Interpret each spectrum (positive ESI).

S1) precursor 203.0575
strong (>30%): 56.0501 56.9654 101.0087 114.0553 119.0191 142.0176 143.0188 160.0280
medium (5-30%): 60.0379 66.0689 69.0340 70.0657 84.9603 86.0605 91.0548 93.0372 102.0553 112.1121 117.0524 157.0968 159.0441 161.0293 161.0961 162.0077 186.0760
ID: Low-mass fragments fit 114.0553 C5H8NO2+, 102.0553 C4H8NO2+, 91.0548 C7H7+, 86.0605 C4H8NO+, 70.0657 C4H8N+, 69.0340 C4H5O+, 56.0501 C3H6N+. Eluted at 2.1 min.

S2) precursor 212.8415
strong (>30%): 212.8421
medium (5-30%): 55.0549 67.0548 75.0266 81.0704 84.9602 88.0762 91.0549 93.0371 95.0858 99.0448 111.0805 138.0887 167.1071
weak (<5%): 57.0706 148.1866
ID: Unknown. Eluted at 2.2 min.

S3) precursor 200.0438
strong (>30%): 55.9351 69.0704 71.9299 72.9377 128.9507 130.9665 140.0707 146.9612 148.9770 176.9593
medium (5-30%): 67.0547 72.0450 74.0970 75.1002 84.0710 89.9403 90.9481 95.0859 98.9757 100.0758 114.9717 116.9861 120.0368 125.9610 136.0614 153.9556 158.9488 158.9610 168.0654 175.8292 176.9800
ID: Unknown. Eluted at 2.2 min.

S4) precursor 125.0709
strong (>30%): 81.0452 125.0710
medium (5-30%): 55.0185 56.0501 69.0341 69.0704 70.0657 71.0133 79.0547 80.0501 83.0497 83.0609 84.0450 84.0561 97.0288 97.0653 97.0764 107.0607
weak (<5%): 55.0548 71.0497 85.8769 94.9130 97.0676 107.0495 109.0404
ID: Ion C6H9N2O+, likely [M+H]+ of C6H8N2O; structure open. Estimated probability 0.82. Eluted at 2.3 min.
Peaks: m/z 125.0710 precursor | m/z 109.0404 C5H5N2O+ (CH4 lost) | m/z 107.0607 C6H7N2+ (H2O lost) | m/z 97.0764 C5H9N2+ (CO lost) | m/z 84.0450 C4H6NO+ (C2H3N lost) | m/z 83.0609 C4H7N2+ (C2H2O lost) | m/z 81.0452 C4H5N2+ (C2H4O lost) | m/z 80.0501 C5H6N+ (CH3NO lost) | m/z 71.0497 C4H7O+ (C2H2N2 lost) | m/z 70.0657 C4H8N+ (C2HNO lost) | m/z 69.0704 C5H9+ (CN2O lost) | m/z 69.0341 C4H5O+ (C2H4N2 lost) | m/z 56.0501 C3H6N+ (C3H3NO lost) | m/z 55.0548 C4H7+ (C2H2N2O lost) | m/z 55.0185 C3H3O+ (C3H6N2 lost)

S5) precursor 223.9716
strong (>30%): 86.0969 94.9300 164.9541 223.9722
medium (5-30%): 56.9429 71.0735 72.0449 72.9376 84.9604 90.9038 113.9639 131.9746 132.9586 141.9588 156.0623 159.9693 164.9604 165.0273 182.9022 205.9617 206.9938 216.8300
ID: Likely inorganic or metal-containing ion. Estimated probability 0.80. Eluted at 2.1 min.

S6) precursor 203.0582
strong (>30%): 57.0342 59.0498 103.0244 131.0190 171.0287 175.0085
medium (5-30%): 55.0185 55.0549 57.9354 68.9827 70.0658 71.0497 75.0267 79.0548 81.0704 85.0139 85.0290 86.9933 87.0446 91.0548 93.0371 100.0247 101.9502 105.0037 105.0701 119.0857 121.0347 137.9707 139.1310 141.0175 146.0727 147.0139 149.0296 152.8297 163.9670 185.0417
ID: Low-mass fragments fit 91.0548 C7H7+, 87.0446 C4H7O2+, 85.0290 C4H5O2+, 81.0704 C6H9+, 79.0548 C6H7+, 71.0497 C4H7O+, 70.0658 C4H8N+, 59.0498 C3H7O+, 57.0342 C3H5O+, 55.0549 C4H7+, 55.0185 C3H3O+. Eluted at 2.5 min.

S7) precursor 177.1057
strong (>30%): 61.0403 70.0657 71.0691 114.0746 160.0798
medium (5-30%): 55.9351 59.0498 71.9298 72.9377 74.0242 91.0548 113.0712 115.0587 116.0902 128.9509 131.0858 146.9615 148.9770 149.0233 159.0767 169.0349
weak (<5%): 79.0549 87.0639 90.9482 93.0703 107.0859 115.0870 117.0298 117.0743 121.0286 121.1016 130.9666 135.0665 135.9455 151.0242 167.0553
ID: The ion is C6H14N3O3+. The selected precursor is its M+1 isotope peak. Eluted at 2.2 min.

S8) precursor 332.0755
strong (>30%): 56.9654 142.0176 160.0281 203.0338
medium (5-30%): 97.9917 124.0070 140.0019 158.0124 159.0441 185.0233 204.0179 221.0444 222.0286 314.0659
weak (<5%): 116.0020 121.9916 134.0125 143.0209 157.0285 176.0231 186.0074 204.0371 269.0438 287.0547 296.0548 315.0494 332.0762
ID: Reads as calcium adduct ion (CaC10H21O8Na+). Estimated probability 0.54. Eluted at 2.1 min.

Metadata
Source: Arabidopsis thaliana
MS platform: Q Exactive
Preparation in this study: Frozen leaves extracted with methanol-water (1:1); C18 reverse-phase UPLC on Thermo Q Exactive, positive ESI, data-dependent MS/MS.
Sample: material: leaves; time: 3 h after wounding; setting: far-red enriched light; method: C18 reverse phase, positive ESI, Q Exactive; extract: methanol-water (1:1); genotype: sulfotransferase 2a mutant; treatment: wounding
Study: Athaliana WT mutant 0-6h positive mode
MassIVE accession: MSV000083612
